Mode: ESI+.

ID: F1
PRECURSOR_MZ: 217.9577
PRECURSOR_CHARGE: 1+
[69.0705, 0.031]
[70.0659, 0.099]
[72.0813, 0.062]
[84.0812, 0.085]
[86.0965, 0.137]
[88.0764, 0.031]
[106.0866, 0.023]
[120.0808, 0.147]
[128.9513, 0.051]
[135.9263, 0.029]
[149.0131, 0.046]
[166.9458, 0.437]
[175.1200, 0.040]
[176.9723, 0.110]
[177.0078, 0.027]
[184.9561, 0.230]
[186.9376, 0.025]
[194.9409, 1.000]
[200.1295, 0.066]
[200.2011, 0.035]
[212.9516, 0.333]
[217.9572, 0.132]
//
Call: Likely inorganic or metal-containing ion. (p = 0.80). Retention time: 0.6 min.

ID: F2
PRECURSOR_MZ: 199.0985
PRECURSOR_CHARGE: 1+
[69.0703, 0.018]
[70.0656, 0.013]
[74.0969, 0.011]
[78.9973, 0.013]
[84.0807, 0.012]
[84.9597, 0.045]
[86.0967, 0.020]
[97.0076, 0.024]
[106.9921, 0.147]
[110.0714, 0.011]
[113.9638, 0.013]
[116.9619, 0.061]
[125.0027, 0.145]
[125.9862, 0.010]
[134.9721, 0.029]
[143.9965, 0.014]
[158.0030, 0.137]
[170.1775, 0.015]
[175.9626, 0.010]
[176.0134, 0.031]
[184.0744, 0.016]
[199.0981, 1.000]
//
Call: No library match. No confident formula. Retention time: 0.7 min.

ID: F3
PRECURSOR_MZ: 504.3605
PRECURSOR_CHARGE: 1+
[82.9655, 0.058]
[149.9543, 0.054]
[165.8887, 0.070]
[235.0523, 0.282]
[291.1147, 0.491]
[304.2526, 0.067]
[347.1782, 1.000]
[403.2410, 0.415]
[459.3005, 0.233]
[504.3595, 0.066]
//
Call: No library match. Candidate ion formulas, none certain: C30H51NO3P+, score 0.12. Retention time: 12.5 min.

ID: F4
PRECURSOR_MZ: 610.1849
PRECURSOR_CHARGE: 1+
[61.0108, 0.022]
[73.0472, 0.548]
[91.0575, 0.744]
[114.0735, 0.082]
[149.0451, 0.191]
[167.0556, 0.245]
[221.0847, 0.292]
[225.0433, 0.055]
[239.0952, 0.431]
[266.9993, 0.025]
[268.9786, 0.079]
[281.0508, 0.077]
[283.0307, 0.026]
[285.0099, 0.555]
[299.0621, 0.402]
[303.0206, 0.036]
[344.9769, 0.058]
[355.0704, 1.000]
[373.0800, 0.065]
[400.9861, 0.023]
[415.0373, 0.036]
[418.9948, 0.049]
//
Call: Likely siloxane background ion. (p = 0.95). Retention time: 12.7 min.

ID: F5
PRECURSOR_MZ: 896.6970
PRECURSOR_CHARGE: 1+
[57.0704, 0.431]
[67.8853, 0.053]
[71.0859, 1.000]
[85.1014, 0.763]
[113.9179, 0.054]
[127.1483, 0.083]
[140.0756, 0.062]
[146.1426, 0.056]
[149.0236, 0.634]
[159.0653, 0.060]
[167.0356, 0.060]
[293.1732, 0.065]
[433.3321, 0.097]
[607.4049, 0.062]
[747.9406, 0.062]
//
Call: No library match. No confident formula. Retention time: 12.9 min.

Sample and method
Instrument: Q Exactive
Method: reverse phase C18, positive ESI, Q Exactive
Run type: blank
Project: Burger ingredients common human diet
Keywords: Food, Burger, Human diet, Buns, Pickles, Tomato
